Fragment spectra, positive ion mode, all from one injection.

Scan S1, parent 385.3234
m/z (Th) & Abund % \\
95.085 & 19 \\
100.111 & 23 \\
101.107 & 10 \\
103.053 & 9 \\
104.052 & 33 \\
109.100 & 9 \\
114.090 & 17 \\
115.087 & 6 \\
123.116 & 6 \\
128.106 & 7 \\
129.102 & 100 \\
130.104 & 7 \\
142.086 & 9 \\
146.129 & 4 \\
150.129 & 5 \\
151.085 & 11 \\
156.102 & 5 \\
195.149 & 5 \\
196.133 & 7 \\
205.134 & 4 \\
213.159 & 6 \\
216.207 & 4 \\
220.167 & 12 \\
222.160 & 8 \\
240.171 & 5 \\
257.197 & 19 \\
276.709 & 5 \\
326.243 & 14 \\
By mass alone: 115.087 C5H11N2O+, 101.107 C5H13N2+, 100.111 C6H14N+. Elutes at 363 s.

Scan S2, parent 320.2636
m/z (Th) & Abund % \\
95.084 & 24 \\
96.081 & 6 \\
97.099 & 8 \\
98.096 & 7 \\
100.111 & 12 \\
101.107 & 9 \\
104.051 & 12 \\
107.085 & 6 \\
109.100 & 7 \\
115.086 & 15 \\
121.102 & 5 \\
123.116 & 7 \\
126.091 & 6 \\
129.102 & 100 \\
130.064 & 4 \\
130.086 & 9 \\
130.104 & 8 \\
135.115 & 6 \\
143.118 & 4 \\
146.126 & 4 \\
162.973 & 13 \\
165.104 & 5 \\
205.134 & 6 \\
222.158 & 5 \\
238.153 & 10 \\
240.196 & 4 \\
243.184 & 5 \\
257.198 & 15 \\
By mass alone: 115.086 C5H11N2O+, 101.107 C5H13N2+, 100.111 C6H14N+, 98.096 C6H12N+, 97.099 C7H13+, 96.081 C6H10N+. Elutes at 412 s.

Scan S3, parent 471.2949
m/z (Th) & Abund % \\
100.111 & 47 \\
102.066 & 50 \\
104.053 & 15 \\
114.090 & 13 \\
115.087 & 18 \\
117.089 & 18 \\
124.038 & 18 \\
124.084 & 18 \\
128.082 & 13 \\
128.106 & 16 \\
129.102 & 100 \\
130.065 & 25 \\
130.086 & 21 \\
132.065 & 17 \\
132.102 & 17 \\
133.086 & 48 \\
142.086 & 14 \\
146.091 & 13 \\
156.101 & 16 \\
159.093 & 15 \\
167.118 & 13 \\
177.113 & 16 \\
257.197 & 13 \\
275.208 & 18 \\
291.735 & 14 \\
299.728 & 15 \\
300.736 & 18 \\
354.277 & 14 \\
By mass alone: 115.087 C5H11N2O+, 100.111 C6H14N+. Elutes at 449 s.

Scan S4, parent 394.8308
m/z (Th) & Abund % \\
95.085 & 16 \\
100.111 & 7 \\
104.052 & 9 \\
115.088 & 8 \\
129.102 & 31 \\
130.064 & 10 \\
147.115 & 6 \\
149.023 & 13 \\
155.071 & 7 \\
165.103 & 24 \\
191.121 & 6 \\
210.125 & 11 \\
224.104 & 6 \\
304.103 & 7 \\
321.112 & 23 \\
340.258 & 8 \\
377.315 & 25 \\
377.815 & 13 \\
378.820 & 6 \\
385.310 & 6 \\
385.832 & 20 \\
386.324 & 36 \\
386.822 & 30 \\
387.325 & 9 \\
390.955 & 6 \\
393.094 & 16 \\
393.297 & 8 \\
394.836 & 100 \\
By mass alone: 115.088 C5H11N2O+, 100.111 C6H14N+. Elutes at 454 s.

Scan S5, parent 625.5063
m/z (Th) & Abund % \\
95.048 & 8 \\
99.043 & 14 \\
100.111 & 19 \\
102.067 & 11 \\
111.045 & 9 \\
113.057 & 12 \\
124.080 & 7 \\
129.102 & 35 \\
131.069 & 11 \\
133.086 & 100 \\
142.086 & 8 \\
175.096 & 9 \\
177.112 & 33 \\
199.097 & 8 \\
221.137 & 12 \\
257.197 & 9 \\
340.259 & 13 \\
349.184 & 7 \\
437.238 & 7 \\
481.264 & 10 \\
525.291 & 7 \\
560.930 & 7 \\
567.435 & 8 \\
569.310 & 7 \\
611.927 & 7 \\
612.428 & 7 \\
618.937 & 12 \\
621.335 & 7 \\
By mass alone: 111.045 C6H7O2+, 100.111 C6H14N+. Elutes at 384 s.

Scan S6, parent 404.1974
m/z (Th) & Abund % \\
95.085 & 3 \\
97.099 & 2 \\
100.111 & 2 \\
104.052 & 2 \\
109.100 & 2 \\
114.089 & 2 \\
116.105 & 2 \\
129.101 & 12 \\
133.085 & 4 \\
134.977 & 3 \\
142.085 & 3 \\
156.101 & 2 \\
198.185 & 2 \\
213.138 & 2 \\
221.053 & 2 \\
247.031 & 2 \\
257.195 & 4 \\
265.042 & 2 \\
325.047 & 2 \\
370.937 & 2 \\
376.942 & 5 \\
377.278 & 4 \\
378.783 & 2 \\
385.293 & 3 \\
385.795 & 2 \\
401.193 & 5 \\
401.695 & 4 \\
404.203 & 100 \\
By mass alone: 100.111 C6H14N+, 97.099 C7H13+. Elutes at 322 s.

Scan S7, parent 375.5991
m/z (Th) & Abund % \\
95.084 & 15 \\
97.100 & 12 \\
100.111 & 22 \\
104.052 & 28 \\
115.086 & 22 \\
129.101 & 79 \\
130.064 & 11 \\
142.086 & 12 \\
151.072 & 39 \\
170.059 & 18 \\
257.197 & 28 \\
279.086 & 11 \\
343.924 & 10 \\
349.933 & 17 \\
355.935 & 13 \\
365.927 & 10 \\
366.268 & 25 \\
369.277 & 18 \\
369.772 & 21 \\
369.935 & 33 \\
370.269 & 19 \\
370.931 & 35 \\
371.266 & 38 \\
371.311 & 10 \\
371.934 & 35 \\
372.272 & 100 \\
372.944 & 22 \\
By mass alone: 115.086 C5H11N2O+, 100.111 C6H14N+, 97.100 C7H13+. Elutes at 328 s.

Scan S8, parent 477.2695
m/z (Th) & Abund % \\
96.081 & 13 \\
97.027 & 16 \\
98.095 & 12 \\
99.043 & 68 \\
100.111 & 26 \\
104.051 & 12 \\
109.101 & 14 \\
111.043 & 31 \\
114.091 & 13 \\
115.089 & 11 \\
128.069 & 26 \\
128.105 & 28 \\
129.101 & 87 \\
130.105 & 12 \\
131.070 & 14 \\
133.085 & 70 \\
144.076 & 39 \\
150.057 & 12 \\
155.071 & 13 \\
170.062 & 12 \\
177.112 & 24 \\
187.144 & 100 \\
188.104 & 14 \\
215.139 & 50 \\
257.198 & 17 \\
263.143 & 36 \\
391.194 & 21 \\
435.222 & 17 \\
Precursor loses C3H6 to 435.222. By mass alone: 100.111 C6H14N+, 98.095 C6H12N+, 96.081 C6H10N+. Elutes at 341 s.

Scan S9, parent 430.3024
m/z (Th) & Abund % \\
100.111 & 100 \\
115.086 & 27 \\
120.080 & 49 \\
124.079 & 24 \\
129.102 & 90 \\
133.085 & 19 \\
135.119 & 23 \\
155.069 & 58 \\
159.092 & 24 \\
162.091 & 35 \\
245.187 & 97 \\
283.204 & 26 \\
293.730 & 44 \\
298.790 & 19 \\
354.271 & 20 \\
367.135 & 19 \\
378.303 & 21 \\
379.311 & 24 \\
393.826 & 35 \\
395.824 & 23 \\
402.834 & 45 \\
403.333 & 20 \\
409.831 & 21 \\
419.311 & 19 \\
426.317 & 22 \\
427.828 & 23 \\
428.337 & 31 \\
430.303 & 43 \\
By mass alone: 115.086 C5H11N2O+, 100.111 C6H14N+. Elutes at 449 s.

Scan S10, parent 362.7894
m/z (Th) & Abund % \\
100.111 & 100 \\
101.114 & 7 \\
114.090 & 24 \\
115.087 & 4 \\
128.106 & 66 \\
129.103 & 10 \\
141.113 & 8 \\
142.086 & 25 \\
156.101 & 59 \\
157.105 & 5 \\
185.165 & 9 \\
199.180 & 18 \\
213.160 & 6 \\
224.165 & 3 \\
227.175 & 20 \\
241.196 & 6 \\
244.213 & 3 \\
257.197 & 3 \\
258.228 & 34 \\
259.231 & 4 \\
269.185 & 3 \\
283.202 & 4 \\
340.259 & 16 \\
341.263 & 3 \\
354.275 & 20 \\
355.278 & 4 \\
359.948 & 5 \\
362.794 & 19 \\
By mass alone: 129.103 C6H13N2O+, 100.111 C6H14N+. Elutes at 359 s.

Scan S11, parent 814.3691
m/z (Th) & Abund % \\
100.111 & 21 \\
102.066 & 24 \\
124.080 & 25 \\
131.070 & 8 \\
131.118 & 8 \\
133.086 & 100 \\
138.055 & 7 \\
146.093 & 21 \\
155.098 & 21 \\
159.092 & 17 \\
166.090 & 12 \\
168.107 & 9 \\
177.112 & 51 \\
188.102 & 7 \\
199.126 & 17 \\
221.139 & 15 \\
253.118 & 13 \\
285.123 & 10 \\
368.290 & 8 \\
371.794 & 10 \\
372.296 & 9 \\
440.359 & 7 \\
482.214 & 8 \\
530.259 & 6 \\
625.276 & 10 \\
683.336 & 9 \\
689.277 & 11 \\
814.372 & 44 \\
By mass alone: 100.111 C6H14N+. Elutes at 428 s.

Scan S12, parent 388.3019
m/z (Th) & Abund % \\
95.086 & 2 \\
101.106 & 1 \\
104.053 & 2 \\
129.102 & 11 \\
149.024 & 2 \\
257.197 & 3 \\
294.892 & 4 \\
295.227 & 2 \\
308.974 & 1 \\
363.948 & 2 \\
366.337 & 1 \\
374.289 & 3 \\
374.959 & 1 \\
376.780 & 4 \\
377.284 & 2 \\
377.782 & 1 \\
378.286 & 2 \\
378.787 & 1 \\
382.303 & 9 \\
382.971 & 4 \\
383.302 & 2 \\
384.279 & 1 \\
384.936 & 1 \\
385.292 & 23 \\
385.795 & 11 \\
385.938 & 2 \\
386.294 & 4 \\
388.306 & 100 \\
By mass alone: 101.106 C5H13N2+, 95.086 C7H11+. Elutes at 419 s.

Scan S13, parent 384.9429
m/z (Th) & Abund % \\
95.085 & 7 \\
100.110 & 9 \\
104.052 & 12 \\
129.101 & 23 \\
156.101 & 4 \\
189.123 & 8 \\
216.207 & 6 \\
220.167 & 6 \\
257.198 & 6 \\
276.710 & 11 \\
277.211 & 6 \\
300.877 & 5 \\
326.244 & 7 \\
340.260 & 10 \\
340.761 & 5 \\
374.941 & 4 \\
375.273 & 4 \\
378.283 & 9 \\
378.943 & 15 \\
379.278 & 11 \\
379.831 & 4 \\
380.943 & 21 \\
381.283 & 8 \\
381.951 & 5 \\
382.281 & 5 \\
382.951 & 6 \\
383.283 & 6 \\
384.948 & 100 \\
By mass alone: 100.110 C6H14N+. Elutes at 366 s.

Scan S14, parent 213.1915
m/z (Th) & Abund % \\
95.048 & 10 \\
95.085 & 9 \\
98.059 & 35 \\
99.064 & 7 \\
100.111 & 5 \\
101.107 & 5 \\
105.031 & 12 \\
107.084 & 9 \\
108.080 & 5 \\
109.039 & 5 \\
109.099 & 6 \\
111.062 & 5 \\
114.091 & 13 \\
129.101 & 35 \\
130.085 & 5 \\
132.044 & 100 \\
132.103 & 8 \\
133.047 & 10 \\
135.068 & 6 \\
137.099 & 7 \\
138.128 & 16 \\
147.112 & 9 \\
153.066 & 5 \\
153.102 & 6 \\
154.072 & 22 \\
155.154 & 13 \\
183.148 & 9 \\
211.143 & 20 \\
Not annotated. Elutes at 383 s.

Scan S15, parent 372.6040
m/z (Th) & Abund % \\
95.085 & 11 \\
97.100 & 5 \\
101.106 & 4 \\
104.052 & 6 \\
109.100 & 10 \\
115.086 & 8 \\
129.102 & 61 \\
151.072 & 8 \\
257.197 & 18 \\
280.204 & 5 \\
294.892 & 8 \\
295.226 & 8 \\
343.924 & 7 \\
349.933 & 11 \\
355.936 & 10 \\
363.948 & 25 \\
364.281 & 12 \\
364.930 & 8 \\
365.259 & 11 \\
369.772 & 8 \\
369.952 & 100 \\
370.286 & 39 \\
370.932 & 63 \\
By mass alone: 115.086 C5H11N2O+, 97.100 C7H13+. Elutes at 331 s.

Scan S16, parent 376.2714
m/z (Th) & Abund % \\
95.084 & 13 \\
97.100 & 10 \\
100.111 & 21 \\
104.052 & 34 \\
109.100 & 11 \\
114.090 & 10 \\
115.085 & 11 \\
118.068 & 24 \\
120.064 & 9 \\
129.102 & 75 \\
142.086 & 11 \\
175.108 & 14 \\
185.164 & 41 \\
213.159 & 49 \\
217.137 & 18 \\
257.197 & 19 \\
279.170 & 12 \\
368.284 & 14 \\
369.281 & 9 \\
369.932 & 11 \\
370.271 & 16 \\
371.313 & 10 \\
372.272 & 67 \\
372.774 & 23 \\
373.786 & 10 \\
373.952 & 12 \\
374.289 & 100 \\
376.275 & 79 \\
By mass alone: 120.064 C4H10NO3+, 115.085 C5H11N2O+, 100.111 C6H14N+, 97.100 C7H13+. Elutes at 351 s.

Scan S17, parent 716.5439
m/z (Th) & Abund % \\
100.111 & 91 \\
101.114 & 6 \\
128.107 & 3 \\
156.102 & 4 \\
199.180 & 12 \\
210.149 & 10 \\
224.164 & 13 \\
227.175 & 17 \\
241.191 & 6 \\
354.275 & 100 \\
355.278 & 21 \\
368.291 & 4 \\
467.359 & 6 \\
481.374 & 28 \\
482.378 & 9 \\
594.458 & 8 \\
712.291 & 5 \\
Ion C40H71N6O5+, likely [M+H]+ of C40H70N6O5; structure open. The selected precursor is its M+1 isotope peak. Elutes at 521 s.

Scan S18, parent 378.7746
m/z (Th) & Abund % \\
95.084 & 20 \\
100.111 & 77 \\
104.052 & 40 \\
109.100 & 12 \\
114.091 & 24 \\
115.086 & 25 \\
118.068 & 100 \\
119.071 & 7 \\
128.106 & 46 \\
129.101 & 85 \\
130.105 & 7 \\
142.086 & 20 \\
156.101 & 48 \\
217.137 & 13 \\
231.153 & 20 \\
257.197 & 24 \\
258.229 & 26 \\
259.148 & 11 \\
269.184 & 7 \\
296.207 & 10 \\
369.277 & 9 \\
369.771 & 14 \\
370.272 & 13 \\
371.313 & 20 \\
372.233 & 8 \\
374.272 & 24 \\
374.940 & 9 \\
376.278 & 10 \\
By mass alone: 115.086 C5H11N2O+, 100.111 C6H14N+. Elutes at 368 s.

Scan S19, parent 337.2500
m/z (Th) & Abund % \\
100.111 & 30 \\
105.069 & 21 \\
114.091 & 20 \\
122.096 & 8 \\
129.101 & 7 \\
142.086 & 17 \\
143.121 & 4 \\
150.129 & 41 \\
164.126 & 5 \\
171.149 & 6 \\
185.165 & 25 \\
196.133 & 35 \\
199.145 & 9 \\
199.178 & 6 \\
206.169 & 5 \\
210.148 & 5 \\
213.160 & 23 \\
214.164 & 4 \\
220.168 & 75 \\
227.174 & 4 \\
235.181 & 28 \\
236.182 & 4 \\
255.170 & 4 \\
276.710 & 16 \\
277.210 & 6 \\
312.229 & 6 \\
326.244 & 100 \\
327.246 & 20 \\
By mass alone: 164.126 C7H18NO3+, 100.111 C6H14N+. Elutes at 481 s.

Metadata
Species: Photorhabdus or Xenorhabdus
MS platform: impact
Preparation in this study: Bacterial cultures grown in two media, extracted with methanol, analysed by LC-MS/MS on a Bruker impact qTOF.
Material: bacterial culture extract
Method: Bruker impact qTOF LC-MS/MS
Extract: methanol
Study: PhotoXeno Thai screen
Tags: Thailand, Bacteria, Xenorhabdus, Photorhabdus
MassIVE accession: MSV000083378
